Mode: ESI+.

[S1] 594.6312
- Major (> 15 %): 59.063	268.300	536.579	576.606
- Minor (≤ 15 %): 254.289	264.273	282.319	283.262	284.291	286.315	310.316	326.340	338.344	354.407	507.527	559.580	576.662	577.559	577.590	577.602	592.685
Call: Likely inorganic or metal-containing ion. This scan alone may not settle the call. (p = 0.76). RT 519 s.

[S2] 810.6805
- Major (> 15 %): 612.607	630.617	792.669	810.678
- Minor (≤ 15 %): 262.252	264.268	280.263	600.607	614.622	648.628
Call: A weak lead: HexCer 42:2;O2, C48H91NO8, [M+H]+. (p = 0.54). RT 479 s.
Fragment ions: 262.252: C18H32N+; 264.268: C18H34N+; 612.607: C42H78NO+ (C6H14O7 lost); 614.622: C42H80NO+ (C6H12O7 lost); 630.617: C42H80NO2+ (C6H12O6 lost); 648.628: C42H82NO3+ (C6H10O5 lost); 792.669: C48H90NO7+ (H2O lost); 810.678: C48H92NO8+ precursor

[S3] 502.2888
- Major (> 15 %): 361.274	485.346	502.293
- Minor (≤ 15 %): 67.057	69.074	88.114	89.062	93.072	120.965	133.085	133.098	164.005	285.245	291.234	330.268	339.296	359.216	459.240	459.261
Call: Composition C23H46NNaO7P+; not identified further. Another ion of the same compound would help confirm this. RT 645 s.

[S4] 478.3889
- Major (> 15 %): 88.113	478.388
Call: Ion formula probably C29H52NO4+. This scan alone may not settle the call. RT 568 s.

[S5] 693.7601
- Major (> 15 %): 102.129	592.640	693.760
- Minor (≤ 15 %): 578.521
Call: Likely inorganic or metal-containing ion. (p = 0.80). RT 577 s.

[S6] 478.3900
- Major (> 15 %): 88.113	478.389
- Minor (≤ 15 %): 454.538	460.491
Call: Ion formula probably C29H52NO4+. This scan alone may not settle the call. (p = 0.83). RT 536 s.
Fragment ions: 88.113: C5H14N+; 478.389: C29H52NO4+ precursor

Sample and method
Species: Mus musculus
Study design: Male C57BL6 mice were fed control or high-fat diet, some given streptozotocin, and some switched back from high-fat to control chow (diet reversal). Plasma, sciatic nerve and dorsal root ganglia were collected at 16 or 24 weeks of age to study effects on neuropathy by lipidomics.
Time: 16 weeks of age
Material: dorsal root ganglia
Treatment: control diet
Strain: C57BL/6
Dataset: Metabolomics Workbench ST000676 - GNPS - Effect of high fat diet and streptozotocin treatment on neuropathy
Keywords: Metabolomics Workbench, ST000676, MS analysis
